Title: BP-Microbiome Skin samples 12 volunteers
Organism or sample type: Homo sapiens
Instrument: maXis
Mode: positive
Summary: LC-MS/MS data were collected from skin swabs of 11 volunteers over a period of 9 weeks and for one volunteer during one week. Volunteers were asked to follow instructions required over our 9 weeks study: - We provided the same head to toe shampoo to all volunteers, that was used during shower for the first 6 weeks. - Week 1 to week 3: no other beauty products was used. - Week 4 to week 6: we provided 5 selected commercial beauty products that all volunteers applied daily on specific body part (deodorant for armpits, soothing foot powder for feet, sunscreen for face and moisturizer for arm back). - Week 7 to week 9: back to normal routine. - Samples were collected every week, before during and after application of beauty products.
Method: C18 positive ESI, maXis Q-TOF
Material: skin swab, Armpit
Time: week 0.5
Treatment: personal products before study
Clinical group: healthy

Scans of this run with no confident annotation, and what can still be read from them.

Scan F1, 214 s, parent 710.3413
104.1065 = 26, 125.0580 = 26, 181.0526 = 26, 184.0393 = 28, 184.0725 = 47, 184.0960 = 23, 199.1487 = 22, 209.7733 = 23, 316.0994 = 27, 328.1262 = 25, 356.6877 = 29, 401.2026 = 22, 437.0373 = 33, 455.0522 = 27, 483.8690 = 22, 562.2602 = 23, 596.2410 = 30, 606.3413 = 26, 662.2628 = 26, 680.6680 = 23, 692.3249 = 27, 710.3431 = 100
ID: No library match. No confident formula. Fragments with one fitting formula: 104.1065 C5H14NO+. Often a marker: 104.1065 (choline); isomers are possible.

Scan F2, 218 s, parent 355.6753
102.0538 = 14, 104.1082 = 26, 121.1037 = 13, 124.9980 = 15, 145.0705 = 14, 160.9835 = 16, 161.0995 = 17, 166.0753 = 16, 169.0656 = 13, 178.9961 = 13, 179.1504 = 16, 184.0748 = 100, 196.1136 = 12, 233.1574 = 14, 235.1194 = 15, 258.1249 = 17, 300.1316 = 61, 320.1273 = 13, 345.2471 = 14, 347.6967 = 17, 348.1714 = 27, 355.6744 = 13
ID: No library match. No confident formula. Fragments with one fitting formula: 104.1082 C5H14NO+, 102.0538 C4H8NO2+. Often a marker: 104.1082 (choline); isomers are possible.

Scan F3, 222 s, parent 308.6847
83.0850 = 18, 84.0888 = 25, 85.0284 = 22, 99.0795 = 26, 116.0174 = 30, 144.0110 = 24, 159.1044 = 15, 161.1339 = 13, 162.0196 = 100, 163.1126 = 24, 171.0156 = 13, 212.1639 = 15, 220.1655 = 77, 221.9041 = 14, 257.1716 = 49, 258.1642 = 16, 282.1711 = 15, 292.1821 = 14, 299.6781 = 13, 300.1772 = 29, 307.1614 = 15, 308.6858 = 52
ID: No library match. No confident formula. Fragments with one fitting formula: 85.0284 C4H5O2+, 83.0850 C6H11+.

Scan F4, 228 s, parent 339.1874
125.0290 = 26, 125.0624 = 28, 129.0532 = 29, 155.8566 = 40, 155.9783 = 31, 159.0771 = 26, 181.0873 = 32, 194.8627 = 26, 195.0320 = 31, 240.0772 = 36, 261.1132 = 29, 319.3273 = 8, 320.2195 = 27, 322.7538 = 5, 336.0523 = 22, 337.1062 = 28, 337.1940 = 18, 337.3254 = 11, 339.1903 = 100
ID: Composition C15H28N2NaO5+; not identified further. This ion alone may not settle the call. Much of the strong signal is not assigned to this ion.

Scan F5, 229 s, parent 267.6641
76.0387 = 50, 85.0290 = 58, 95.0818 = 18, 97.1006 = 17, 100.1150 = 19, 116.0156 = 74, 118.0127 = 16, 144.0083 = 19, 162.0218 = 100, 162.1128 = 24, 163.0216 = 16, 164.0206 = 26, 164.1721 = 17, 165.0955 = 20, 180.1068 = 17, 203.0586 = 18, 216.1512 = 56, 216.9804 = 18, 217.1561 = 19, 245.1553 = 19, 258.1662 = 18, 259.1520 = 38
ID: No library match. No confident formula.

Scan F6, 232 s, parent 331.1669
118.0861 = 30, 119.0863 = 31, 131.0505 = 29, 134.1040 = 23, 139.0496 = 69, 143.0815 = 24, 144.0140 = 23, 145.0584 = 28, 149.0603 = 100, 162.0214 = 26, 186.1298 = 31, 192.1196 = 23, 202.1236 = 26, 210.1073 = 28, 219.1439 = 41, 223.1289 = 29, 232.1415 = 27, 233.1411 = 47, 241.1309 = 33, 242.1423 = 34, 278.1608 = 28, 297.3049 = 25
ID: Best ion formula, uncertain: C18H23N2O4+. The call may need more than this one scan. Confidence 0.59.
Assigned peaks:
- 202.1236 C13H16NO+
- 149.0603 C9H9O2+
- 143.0815 C6H11N2O2+
- 139.0496 C6H7N2O2+
- 131.0505 C9H7O+
- 119.0863 C9H11+
- 118.0861 C5H12NO2+

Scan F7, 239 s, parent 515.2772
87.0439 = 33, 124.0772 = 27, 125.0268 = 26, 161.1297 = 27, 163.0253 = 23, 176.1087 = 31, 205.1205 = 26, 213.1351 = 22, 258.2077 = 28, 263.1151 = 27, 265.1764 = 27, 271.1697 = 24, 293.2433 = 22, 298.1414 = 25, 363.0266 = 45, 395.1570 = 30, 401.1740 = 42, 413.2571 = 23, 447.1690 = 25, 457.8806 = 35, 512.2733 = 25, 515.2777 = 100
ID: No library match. No confident formula. Fragments with one fitting formula: 87.0439 C4H7O2+.

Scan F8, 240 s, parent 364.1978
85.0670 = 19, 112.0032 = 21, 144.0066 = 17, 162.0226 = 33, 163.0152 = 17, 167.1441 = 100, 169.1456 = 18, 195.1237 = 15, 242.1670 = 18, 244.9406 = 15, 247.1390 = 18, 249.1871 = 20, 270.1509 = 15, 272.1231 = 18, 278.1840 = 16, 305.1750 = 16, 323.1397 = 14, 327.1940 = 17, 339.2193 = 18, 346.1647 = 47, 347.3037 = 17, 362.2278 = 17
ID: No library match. No confident formula. Fragments with one fitting formula: 167.1441 C11H19O+, 112.0032 C4H2NO3+.

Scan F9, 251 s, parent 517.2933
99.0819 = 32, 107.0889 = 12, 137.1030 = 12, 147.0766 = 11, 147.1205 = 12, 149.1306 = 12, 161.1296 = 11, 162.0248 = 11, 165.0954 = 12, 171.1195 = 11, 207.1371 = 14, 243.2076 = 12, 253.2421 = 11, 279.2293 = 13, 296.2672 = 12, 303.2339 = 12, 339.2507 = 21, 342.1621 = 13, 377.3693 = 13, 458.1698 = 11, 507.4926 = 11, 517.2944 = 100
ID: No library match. No confident formula.

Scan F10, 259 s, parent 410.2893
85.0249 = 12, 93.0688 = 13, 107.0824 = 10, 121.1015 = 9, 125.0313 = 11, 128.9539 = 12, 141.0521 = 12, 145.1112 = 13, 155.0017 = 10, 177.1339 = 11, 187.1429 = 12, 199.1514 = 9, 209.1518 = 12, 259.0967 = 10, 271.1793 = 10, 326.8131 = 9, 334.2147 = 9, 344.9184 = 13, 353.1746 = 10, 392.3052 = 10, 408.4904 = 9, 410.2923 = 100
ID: Best ion formula, uncertain: C23H40NO5+.

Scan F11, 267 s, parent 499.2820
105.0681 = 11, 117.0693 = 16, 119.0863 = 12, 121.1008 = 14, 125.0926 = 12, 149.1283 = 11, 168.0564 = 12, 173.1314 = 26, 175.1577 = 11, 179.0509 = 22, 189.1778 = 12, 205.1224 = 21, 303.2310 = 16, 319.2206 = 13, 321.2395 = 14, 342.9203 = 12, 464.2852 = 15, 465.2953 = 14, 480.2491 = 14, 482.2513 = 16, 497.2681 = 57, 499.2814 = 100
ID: Best ion formula, uncertain: C25H43N2O6S+. This scan alone may not settle the call. Confidence 0.73.
Assigned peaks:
- 499.2814 C25H43N2O6S+ (precursor)
- 465.2953 C25H41N2O6+ (H2S lost)
- 319.2206 C19H31N2S+
- 303.2310 C20H31O2+
- 205.1224 C13H17O2+
- 179.0509 C10H11OS+
- 173.1314 C13H17+
- 149.1283 C6H17N2O2+
- 121.1008 C9H13+
- 119.0863 C9H11+
- 117.0693 C9H9+
Candidates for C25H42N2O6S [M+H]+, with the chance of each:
- 0.30 Leukotriene D-3, CCCCCCCCC=CC=CC=CC(SCC(N)C(=O)NCC(=O)O)C(O)CCCC(=O)O
- 0.70 not listed

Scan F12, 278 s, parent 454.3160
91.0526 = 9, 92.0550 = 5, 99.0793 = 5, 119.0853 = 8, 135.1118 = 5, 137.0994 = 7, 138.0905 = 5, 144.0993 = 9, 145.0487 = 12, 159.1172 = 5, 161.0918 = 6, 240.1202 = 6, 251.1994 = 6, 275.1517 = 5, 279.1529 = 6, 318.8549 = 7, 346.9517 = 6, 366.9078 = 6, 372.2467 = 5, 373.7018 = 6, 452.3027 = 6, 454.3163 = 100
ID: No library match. No confident formula. Fragments with one fitting formula: 159.1172 C12H15+, 135.1118 C5H15N2O2+, 119.0853 C9H11+.

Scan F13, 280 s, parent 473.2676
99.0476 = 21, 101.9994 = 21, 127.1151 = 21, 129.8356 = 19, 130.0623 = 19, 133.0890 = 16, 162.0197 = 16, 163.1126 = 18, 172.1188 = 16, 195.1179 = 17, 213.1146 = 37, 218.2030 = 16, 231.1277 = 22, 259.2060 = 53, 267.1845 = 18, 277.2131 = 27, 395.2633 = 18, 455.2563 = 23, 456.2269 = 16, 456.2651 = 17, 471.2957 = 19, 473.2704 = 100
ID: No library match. No confident formula. Precursor loses H2O to 455.2563. Fragments with one fitting formula: 163.1126 C11H15O+.

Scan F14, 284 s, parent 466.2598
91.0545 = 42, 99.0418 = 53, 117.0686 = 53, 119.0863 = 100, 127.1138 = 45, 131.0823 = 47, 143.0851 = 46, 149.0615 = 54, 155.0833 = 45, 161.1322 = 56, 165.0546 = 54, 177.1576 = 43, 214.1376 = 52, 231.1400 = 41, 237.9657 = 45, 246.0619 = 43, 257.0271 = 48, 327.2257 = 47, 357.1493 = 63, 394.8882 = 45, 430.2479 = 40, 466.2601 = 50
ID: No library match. No confident formula. Fragments with one fitting formula: 161.1322 C12H17+, 119.0863 C9H11+, 91.0545 C7H7+. Often a marker: 91.0545 (benzyl or tropylium); isomers are possible.

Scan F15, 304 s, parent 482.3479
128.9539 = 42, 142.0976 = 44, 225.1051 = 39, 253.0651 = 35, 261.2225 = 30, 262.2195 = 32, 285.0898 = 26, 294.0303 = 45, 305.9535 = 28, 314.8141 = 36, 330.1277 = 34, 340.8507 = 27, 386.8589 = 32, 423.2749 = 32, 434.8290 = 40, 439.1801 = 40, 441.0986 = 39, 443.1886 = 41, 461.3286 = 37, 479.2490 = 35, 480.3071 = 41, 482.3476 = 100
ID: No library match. No confident formula. Precursor loses C3H9N to 423.2749.

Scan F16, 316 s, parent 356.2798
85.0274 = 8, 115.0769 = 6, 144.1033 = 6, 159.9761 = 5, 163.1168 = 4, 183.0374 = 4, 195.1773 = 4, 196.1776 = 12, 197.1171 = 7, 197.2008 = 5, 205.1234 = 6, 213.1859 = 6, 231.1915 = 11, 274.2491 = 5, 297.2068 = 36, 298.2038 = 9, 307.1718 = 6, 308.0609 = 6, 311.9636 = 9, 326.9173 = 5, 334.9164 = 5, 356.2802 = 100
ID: Best ion formula, uncertain: C20H38NO4+.

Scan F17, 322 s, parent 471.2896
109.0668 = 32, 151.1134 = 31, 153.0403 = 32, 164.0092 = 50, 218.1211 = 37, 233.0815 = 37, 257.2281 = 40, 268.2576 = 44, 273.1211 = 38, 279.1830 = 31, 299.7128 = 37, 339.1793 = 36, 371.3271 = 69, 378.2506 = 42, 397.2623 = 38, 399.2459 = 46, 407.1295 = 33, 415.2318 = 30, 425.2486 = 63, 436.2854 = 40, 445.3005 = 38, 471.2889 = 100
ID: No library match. No confident formula. Precursor loses C2H6O to 425.2486.

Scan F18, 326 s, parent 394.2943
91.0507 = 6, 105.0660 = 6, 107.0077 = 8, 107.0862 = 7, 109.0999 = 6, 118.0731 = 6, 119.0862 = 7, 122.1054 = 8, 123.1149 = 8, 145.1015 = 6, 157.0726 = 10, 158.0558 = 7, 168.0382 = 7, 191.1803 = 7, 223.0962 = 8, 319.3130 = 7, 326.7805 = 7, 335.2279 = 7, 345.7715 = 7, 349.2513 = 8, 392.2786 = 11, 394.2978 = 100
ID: Best ion formula, uncertain: C23H40NO4+.

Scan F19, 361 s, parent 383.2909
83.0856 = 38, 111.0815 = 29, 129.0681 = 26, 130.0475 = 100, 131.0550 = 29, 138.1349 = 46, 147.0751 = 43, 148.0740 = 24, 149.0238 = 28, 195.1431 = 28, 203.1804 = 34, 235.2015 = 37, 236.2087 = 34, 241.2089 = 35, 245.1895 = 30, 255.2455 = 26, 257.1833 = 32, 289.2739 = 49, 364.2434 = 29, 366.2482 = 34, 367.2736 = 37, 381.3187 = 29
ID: Composition C21H39N2O4+; not identified further. This scan alone may not settle the call.

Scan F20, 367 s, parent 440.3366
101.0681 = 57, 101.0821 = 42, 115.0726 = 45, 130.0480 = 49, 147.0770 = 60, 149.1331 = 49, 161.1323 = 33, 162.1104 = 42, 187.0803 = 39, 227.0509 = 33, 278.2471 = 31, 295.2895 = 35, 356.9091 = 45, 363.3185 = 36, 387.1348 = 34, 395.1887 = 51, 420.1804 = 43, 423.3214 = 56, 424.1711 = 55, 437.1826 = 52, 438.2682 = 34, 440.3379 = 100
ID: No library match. No confident formula. Fragments with one fitting formula: 161.1323 C12H17+, 149.1331 C11H17+.

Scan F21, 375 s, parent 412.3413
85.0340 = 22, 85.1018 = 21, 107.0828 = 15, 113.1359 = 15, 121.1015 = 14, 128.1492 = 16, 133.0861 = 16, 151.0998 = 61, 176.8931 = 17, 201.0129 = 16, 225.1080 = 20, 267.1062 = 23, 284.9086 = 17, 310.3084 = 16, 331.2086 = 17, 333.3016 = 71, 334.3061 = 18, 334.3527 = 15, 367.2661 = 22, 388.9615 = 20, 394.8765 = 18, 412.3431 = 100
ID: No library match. No confident formula. Fragments with one fitting formula: 121.1015 C9H13+, 85.1018 C6H13+.

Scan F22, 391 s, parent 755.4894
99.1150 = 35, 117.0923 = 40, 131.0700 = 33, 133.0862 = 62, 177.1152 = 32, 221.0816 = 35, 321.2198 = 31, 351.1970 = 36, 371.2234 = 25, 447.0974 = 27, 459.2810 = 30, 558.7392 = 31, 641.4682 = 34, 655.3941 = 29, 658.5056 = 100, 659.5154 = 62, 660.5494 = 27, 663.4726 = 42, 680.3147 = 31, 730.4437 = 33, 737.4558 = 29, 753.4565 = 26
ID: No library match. No confident formula. Fragments with one fitting formula: 117.0923 C6H13O2+.
